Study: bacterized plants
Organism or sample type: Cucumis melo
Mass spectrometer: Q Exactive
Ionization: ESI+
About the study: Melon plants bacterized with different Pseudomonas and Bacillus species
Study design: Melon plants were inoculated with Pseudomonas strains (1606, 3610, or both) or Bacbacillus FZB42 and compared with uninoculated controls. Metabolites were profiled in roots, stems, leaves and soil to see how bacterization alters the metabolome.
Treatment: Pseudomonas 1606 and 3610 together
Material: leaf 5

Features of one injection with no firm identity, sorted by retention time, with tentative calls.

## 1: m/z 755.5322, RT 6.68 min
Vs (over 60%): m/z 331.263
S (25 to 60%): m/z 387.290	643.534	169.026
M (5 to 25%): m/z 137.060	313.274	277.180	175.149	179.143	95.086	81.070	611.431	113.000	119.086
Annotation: Low-mass fragments fit 119.086 C9H11+, 95.086 C7H11+, 81.070 C6H9+. Formula candidates: C41H76N2O8P+ (score 0.10, explains 100%). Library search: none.

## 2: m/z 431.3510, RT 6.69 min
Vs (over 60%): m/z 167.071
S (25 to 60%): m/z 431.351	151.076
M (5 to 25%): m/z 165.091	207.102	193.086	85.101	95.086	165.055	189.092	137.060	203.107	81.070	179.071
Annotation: Ion C28H47O3+, likely [M+H]+ of C28H46O3; structure open.
Peaks: 431.351 = C28H47O3+ precursor; 207.102 = C12H15O3+; 203.107 = C13H15O2+; 193.086 = C11H13O3+; 189.092 = C12H13O2+; 179.071 = C10H11O3+; 167.071 = C9H11O3+; 165.091 = C10H13O2+; 165.055 = C9H9O3+; 151.076 = C9H11O2+; 137.060 = C8H9O2+; 95.086 = C7H11+; 85.101 = C6H13+; 81.070 = C6H9+
Structure candidates for C28H46O3 [M+H]+, most likely first: 25% CC(=CCC1=C(O)C(C)=C(C)C(=O)C1=O)CCCC(C)CCCC(C)CCCC(C)C; 19% CC1=C(C)C2=C(CCC(C)(CCCC(C)CCCC(C)CCCC(C)C)O2)C(=O)C1=O; 3% 2-hexadecyl-2,7,8-trimethyl-3,4-dihydrochromene-5,6-dione, CCCCCCCCCCCCCCCCC1(C)CCC2=C(O1)C(C)=C(C)C(=O)C2=O; 53% something else

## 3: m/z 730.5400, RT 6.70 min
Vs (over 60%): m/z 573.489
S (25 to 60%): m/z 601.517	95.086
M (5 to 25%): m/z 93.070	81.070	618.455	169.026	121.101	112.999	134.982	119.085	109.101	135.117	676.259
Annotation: Ion formula probably C40H77NO8P+.
Peaks: 573.489 = C37H65O4+; 169.026 = C4H10O5P+; 135.117 = C10H15+; 121.101 = C9H13+; 112.999 = CH6O4P+; 109.101 = C8H13+; 95.086 = C7H11+; 93.070 = C7H9+; 81.070 = C6H9+

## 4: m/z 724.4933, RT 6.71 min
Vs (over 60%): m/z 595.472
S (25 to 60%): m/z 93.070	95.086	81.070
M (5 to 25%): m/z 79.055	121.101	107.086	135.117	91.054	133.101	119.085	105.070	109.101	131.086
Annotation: [M+NH4]+ of C40H67O8P; probably CCC=CCC=CCC=CCCCCCCCC(=O)OCC(COP(=O)(O)OC)OC(=O)CCCCCCCC=CCC=CCC=CCC or a near isomer.
Peaks: 135.117 = C10H15+; 133.101 = C10H13+; 131.086 = C10H11+; 121.101 = C9H13+; 119.085 = C9H11+; 109.101 = C8H13+; 107.086 = C8H11+; 105.070 = C8H9+; 95.086 = C7H11+; 93.070 = C7H9+; 91.054 = C7H7+; 81.070 = C6H9+; 79.055 = C6H7+
Structure candidates for C40H67O8P [M+NH4]+, most likely first: 81% CCC=CCC=CCC=CCCCCCCCC(=O)OCC(COP(=O)(O)OC)OC(=O)CCCCCCCC=CCC=CCC=CCC; 19% something else

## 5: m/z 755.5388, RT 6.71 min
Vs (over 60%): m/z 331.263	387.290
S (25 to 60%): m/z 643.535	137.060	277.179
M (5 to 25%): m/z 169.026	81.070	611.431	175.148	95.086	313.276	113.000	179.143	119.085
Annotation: Low-mass fragments fit 119.085 C9H11+, 95.086 C7H11+, 81.070 C6H9+. No confident formula. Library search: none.

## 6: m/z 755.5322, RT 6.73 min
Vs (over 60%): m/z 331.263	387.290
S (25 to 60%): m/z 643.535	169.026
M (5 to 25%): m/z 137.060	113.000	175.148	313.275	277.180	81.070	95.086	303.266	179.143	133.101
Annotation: Low-mass fragments fit 133.101 C10H13+, 95.086 C7H11+, 81.070 C6H9+. No confident formula. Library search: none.

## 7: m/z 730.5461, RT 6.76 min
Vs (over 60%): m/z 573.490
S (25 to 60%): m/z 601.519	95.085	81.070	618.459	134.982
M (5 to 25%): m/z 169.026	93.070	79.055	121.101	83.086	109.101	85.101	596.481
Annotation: Low-mass fragments fit 121.101 C9H13+, 109.101 C8H13+, 95.085 C7H11+, 93.070 C7H9+, 85.101 C6H13+, 83.086 C6H11+, 81.070 C6H9+, 79.055 C6H7+. No confident formula. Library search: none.

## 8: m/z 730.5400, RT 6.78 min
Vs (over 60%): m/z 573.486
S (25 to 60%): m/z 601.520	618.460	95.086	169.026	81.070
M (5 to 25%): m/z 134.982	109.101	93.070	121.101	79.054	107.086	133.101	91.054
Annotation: Ion formula probably C40H77NO8P+.
Peaks: 601.520 = C39H69O4+; 573.486 = C37H65O4+; 169.026 = C4H10O5P+; 133.101 = C10H13+; 121.101 = C9H13+; 109.101 = C8H13+; 107.086 = C8H11+; 95.086 = C7H11+; 93.070 = C7H9+; 91.054 = C7H7+; 81.070 = C6H9+; 79.054 = C6H7+

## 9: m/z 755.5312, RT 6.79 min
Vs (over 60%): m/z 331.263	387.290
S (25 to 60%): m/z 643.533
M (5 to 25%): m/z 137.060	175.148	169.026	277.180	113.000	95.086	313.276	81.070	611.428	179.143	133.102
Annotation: Low-mass fragments fit 133.102 C10H13+, 95.086 C7H11+, 81.070 C6H9+. No confident formula. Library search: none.

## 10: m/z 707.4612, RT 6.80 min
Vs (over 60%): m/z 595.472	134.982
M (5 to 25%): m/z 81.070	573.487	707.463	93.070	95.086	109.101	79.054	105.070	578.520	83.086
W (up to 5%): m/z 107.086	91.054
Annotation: Ion C38H69NaO8P+, likely [M+Na]+ of C38H69O8P; structure open. Likely class: Glycerophospholipids.
Peaks: 707.463 = C38H69NaO8P+ precursor; 134.982 = CH5NaO4P+; 109.101 = C8H13+; 107.086 = C8H11+; 105.070 = C8H9+; 95.086 = C7H11+; 93.070 = C7H9+; 91.054 = C7H7+; 83.086 = C6H11+; 81.070 = C6H9+; 79.054 = C6H7+
Structure candidates for C38H69O8P [M+Na]+, most likely first: 30% CCC=CCC=CCC=CCCCCCCCC(=O)OC(COC(=O)CCCCCCCCCCCCCCC)COP(=O)(O)OC; 4% CCC=CCC=CCC=CCCCCCCCC(=O)OCC(COP(=O)(O)OC)OC(=O)CCCCCCCCCCCCCCC (in silico); 3% CCCCC=CCC=CCCCCCCCC(=O)OC(COC(=O)CCCCCCCC=CCCCCCCC)COP(=O)(O)OC; 63% something else

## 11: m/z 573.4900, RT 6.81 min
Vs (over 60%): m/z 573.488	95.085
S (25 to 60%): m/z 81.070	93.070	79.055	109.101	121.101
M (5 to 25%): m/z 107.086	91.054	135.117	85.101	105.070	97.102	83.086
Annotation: Low-mass fragments fit 135.117 C10H15+, 121.101 C9H13+, 109.101 C8H13+, 107.086 C8H11+, 105.070 C8H9+, 97.102 C7H13+, 95.085 C7H11+, 93.070 C7H9+, 91.054 C7H7+, 85.101 C6H13+, 83.086 C6H11+, 81.070 C6H9+, 79.055 C6H7+. Formula candidates: C37H65O4+ (score 0.49, explains 87%). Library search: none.

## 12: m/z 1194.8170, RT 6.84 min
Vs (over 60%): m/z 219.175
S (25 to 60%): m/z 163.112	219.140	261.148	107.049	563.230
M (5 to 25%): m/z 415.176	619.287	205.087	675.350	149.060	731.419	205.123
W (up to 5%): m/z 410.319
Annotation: Low-mass fragments fit 163.112 C11H15O+, 107.049 C7H7O+. No confident formula. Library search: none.

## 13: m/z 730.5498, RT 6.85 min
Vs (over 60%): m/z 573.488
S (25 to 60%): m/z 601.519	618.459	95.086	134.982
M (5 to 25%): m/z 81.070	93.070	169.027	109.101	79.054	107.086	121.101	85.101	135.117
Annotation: Low-mass fragments fit 135.117 C10H15+, 121.101 C9H13+, 109.101 C8H13+, 107.086 C8H11+, 95.086 C7H11+, 93.070 C7H9+, 85.101 C6H13+, 81.070 C6H9+, 79.054 C6H7+. No confident formula. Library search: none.

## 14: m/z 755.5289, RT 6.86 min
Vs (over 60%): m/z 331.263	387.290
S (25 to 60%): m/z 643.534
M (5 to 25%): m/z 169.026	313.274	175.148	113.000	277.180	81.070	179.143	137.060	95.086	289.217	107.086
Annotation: Low-mass fragments fit 107.086 C8H11+, 95.086 C7H11+, 81.070 C6H9+. No confident formula. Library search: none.

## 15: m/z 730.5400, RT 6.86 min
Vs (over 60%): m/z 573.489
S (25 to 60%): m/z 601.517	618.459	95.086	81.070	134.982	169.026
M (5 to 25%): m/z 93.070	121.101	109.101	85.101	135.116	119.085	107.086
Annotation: Ion formula probably C40H77NO8P+.
Peaks: 573.489 = C37H65O4+; 169.026 = C4H10O5P+; 135.116 = C10H15+; 121.101 = C9H13+; 119.085 = C9H11+; 109.101 = C8H13+; 107.086 = C8H11+; 95.086 = C7H11+; 93.070 = C7H9+; 85.101 = C6H13+; 81.070 = C6H9+
